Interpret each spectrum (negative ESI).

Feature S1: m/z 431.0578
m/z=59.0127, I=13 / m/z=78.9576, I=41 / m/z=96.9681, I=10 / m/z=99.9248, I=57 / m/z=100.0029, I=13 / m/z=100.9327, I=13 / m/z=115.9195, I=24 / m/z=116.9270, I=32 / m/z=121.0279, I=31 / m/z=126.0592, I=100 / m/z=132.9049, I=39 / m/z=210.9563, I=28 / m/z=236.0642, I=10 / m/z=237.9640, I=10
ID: Likely inorganic or metal-containing ion. Confidence 0.80.

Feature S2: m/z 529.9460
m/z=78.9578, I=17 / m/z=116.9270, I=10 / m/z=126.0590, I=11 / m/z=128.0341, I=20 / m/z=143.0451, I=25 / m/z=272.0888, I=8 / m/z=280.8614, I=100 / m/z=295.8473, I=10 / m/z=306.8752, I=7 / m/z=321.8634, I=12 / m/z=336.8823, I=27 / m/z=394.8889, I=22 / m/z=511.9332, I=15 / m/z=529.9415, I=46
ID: Likely inorganic or metal-containing ion. Confidence 0.80.

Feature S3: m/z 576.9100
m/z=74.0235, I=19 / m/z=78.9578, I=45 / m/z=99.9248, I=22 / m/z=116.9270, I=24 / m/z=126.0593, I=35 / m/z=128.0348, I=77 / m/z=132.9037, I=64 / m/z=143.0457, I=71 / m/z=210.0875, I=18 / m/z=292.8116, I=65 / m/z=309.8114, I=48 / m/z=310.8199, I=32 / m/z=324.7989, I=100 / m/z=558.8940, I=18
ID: Likely inorganic or metal-containing ion. This scan alone may not settle the call. Confidence 0.78.

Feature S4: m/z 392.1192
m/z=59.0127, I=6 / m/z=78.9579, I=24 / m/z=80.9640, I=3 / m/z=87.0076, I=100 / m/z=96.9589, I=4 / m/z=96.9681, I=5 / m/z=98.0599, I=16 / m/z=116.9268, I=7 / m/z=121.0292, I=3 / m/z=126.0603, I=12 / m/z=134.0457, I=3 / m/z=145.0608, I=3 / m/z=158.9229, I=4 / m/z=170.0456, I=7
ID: Main product ions: 170.0456 C7H8NO4-, 98.0599 C5H8NO-, 87.0076 C3H3O3-, 59.0127 C2H3O2-. Likely formula C15H23NO11 ([M-H]-, ion C15H22NO11-). Confidence 0.86.
Structure candidates for C15H23NO11 [M-H]-, most likely first: CC(=O)NC1C(O)CC(O)(C(=O)O)OC1C(O)C(COC(C)=O)OC(C)=O 0.09 | CC(=O)NC1C(O)CC(O)(C(=O)O)OC1C(OC(C)=O)C(O)COC(C)=O 0.07 | something else 0.84

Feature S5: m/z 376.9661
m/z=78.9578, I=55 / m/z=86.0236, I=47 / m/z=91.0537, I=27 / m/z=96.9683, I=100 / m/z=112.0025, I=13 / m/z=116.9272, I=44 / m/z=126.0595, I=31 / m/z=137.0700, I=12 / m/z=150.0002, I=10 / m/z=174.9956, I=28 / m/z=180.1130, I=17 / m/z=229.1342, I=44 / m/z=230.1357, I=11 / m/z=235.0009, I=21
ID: Small ions: 112.0025 C4H2NO3-, 86.0236 C3H4NO2-. No confident formula. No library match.

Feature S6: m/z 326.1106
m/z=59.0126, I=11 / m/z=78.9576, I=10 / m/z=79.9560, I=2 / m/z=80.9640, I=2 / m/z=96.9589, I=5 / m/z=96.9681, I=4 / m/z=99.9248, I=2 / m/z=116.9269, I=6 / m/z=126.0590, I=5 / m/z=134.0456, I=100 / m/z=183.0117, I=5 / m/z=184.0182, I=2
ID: No confident formula. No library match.

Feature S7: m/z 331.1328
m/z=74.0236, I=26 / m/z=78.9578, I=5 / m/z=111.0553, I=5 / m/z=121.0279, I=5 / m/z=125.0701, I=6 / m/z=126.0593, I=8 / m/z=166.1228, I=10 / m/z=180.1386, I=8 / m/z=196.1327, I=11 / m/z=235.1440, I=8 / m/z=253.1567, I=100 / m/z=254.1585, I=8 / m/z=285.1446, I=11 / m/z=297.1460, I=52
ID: Main product ions: 285.1446 C13H21N2O5-, 196.1327 C11H18NO2-, 74.0236 C2H4NO2-. Likely formula C14H24N2O5S ([M-H]-, ion C14H23N2O5S-).

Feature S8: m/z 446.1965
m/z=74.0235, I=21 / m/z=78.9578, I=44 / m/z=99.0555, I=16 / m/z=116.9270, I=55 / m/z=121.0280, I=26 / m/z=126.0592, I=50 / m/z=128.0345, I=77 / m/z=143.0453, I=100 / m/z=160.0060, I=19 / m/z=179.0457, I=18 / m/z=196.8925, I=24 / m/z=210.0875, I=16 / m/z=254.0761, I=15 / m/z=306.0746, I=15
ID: Peaks explained: 143.0453 C5H7N2O3-, 128.0345 C5H6NO3-, 121.0280 C7H5O2-. Best ion formula, uncertain: C19H32N3O7S-. Confidence 0.56.

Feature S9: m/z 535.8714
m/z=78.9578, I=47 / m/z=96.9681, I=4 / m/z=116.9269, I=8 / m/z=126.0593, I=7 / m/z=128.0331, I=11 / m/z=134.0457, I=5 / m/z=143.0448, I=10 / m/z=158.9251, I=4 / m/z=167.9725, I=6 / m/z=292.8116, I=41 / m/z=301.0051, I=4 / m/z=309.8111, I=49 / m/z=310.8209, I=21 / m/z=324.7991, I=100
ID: Likely inorganic or metal-containing ion. Confidence 0.80.

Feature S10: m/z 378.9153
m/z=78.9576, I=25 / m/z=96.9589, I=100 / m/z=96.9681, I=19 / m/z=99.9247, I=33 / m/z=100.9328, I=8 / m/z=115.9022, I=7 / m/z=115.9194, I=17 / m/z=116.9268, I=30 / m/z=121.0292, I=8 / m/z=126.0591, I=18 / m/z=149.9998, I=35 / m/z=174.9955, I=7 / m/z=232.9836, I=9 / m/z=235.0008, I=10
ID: Likely inorganic or metal-containing ion. Confidence 0.80.

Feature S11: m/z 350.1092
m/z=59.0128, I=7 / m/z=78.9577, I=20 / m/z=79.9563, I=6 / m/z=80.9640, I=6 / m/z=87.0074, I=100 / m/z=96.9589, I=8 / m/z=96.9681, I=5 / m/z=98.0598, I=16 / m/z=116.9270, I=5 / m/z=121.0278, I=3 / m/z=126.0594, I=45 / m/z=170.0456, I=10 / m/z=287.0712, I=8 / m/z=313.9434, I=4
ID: Neutral losses: C6H12O6 to 170.0456. Small ions: 87.0074 C3H3O3-, 59.0128 C2H3O2-. No confident formula. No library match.

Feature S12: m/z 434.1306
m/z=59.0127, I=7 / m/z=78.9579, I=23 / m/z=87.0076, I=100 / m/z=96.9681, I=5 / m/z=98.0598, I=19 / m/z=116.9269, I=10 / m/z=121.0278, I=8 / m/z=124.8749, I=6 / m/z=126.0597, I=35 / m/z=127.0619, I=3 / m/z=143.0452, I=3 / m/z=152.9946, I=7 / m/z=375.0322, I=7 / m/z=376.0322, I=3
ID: Small ions: 87.0076 C3H3O3-, 59.0127 C2H3O2-. No confident formula. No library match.

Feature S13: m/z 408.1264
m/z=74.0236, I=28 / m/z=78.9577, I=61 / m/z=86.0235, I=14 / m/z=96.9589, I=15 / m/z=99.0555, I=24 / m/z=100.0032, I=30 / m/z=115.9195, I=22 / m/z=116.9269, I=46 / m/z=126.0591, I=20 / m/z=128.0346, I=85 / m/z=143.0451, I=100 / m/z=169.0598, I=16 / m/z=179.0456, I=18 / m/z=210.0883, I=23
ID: Small ions: 143.0451 C5H7N2O3-, 128.0346 C5H6NO3-, 100.0032 C3H2NO3-, 99.0555 C4H7N2O-, 74.0236 C2H4NO2-. Commonly read as 74.0236 (glycinate), though other structures fit. No confident formula. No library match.

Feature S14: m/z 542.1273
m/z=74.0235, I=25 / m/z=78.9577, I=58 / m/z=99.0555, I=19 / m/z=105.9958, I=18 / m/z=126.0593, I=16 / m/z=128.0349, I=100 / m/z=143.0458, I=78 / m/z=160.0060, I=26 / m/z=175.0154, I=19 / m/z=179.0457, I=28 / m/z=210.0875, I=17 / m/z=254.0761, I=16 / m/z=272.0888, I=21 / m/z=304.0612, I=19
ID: Small ions: 128.0349 C5H6NO3-, 99.0555 C4H7N2O-, 74.0235 C2H4NO2-. Commonly read as 74.0235 (glycinate), though other structures fit. No confident formula. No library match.

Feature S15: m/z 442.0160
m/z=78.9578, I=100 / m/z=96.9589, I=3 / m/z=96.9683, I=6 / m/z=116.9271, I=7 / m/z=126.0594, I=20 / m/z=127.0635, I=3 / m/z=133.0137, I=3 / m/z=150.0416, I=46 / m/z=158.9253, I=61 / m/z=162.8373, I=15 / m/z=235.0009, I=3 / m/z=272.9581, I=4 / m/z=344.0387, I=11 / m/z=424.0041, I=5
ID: Fragments: 344.0387 C10H11N5O7P-, 150.0416 C5H4N5O-, 96.9683 H2O4P-, 78.9578 O3P-. Likely Guanosine diphosphate, Nc1nc(=O)c2ncn(C3OC(COP(=O)(O)OP(=O)(O)O)C(O)C3O)c2[nH]1 (C10H15N5O11P2, [M-H]-). Likely class: Purine nucleotides. Confidence 0.81.
Structure candidates for C10H15N5O11P2 [M-H]-, most likely first: Guanosine diphosphate, Nc1nc(=O)c2ncn(C3OC(COP(=O)(O)OP(=O)(O)O)C(O)C3O)c2[nH]1 0.81 | something else 0.19

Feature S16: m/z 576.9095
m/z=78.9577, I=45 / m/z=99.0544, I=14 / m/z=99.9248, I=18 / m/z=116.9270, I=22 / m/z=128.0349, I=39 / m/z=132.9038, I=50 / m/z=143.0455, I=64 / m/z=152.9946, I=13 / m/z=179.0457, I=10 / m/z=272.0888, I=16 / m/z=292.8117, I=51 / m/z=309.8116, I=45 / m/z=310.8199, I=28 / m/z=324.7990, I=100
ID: Small ions: 143.0455 C5H7N2O3-, 128.0349 C5H6NO3-. No confident formula. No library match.

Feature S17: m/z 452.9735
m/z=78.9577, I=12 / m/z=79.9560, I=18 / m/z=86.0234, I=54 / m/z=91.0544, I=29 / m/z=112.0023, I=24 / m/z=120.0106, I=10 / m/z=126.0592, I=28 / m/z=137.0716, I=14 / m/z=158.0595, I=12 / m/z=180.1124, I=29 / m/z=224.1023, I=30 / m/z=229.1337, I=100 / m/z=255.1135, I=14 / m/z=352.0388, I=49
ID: Small ions: 137.0716 C7H9N2O-, 91.0544 C7H7-, 86.0234 C3H4NO2-. No confident formula. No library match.

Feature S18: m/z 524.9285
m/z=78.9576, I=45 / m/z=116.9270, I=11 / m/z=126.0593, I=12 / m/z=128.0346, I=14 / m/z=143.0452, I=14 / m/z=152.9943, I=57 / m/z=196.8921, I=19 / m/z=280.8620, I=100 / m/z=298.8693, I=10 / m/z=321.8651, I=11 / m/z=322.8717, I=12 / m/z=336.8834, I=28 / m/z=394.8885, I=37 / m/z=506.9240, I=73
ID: Likely inorganic or metal-containing ion. Confidence 0.80.

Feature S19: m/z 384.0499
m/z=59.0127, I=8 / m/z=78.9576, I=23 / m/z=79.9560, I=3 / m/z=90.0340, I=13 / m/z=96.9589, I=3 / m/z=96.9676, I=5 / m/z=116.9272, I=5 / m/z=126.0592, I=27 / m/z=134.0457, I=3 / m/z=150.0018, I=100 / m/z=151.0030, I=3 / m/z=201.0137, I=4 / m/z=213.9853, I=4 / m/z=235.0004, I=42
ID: Ranked ion formulas (unconfirmed): C15H15FN3O4S2- 0.87. If right, neutral C15H16FN3O4S2, [M-H]-. If C15H15FN3O4S2-: assigned ions: 235.0004 C7H8FN2O2S2-, 150.0018 C4H5FNO2S-, 90.0340 C6H4N-, 59.0127 C2H3O2-. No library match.

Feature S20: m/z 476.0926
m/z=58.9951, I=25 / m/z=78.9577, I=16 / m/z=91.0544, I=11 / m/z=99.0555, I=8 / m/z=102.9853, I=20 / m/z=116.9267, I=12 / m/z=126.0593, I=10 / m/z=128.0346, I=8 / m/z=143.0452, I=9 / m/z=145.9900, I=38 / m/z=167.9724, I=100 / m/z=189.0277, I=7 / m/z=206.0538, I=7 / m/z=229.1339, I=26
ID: Small ions: 143.0452 C5H7N2O3-, 128.0346 C5H6NO3-, 99.0555 C4H7N2O-, 91.0544 C7H7-. No confident formula. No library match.

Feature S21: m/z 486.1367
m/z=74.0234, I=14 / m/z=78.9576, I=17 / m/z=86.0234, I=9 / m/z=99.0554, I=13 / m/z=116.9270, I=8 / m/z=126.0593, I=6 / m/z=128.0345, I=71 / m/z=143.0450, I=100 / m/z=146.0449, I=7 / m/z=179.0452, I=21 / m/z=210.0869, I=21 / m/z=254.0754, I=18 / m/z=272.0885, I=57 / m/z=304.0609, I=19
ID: Small ions: 146.0449 C5H8NO4-, 143.0450 C5H7N2O3-, 128.0345 C5H6NO3-, 99.0554 C4H7N2O-, 86.0234 C3H4NO2-. Ranked ion formulas (unconfirmed): C20H20N7O8- 0.13. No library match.

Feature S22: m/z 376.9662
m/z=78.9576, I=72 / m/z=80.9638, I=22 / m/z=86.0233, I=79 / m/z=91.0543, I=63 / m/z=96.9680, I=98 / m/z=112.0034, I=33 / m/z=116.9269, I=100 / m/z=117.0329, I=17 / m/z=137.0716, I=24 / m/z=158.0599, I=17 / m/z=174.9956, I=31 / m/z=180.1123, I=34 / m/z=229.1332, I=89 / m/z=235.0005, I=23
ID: Small ions: 137.0716 C7H9N2O-, 112.0034 C4H2NO3-, 91.0543 C7H7-. No confident formula. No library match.

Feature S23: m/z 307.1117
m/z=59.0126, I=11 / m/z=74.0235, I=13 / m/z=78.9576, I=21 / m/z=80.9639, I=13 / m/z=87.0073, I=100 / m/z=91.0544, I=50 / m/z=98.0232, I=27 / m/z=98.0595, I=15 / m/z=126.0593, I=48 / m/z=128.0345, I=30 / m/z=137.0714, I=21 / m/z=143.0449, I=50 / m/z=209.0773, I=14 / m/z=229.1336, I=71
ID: Fragments: 229.1336 C14H17N2O-, 143.0449 C5H7N2O3-, 128.0345 C5H6NO3-, 98.0232 C4H4NO2-, 91.0544 C7H7-, 87.0073 C3H3O3-. Best ion formula, uncertain: C15H19N2O3S-. Confidence 0.51.
Structure candidates for C15H20N2O3S [M-H]-, most likely first: benzylpenilloic acid, CC1(C)SC(CNC(=O)Cc2ccccc2)NC1C(=O)O 0.32 | something else 0.68

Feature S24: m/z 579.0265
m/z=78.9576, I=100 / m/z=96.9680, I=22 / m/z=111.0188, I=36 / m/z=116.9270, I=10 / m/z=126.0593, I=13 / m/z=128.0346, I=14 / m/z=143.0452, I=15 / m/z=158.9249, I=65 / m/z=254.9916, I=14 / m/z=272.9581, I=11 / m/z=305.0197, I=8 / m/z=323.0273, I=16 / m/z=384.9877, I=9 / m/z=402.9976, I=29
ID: Fragments: 143.0452 C5H7N2O3-, 111.0188 C4H3N2O2-, 96.9680 H2O4P-, 78.9576 O3P-. [M-H]- of C15H22N2O18P2; probably Uridine 5'-diphosphoglucuronic acid, O=C(O)C1OC(OP(=O)(O)OP(=O)(O)OCC2OC(n3ccc(=O)[nH]c3=O)C(O)C2O)C(O)C(O)C1O or a near isomer. Likely class: Pyrimidine nucleotides. Confidence 0.87.
Structure candidates for C15H22N2O18P2 [M-H]-, most likely first: Uridine 5'-diphosphoglucuronic acid, O=C(O)C1OC(OP(=O)(O)OP(=O)(O)OCC2OC(n3ccc(=O)[nH]c3=O)C(O)C2O)C(O)C(O)C1O 0.87 | something else 0.13

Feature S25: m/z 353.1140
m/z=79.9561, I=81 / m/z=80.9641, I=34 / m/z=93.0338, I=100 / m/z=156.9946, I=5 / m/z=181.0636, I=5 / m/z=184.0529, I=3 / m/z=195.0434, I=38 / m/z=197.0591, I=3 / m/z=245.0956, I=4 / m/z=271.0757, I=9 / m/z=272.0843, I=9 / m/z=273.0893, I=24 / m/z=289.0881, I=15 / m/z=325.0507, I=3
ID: Best ion formula, uncertain: C14H22N2NaO5S-. Another ion of the same compound would help confirm this. Confidence 0.73.

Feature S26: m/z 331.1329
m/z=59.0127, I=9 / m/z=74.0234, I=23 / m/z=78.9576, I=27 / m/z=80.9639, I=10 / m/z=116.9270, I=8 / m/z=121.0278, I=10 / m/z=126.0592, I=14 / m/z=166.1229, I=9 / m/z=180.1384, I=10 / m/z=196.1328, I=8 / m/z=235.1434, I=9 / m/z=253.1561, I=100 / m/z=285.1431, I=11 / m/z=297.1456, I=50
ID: Peaks explained: 285.1431 C13H21N2O5-, 121.0278 C7H5O2-, 80.9639 HO3S-, 74.0234 C2H4NO2-. Likely formula C14H24N2O5S ([M-H]-, ion C14H23N2O5S-).

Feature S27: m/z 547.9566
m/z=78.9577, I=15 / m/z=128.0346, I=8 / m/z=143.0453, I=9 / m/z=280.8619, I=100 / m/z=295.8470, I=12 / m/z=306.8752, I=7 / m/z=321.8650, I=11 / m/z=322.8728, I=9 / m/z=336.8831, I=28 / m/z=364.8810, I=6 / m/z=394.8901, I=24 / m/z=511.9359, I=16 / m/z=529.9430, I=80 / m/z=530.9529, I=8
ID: Likely inorganic or metal-containing ion. Confidence 0.80.

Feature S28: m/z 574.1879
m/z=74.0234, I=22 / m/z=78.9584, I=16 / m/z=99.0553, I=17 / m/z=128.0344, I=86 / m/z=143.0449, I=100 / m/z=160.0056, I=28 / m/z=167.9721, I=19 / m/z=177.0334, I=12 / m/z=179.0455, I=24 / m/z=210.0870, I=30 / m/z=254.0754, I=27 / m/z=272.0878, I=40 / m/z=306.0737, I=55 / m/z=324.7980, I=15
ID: Small ions: 143.0449 C5H7N2O3-, 128.0344 C5H6NO3-, 99.0553 C4H7N2O-. No confident formula. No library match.

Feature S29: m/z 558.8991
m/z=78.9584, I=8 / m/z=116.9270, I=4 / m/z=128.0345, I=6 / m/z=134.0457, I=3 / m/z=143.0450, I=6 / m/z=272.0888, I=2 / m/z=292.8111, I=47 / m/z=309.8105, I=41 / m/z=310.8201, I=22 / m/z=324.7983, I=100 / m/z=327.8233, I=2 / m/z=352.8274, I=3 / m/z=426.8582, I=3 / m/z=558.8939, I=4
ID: Likely inorganic or metal-containing ion. Confidence 0.80.

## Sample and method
Species named by the depositors: Rattus norvegicus
Instrument: Thermo Q Exactive HF-X Orbitrap
Method: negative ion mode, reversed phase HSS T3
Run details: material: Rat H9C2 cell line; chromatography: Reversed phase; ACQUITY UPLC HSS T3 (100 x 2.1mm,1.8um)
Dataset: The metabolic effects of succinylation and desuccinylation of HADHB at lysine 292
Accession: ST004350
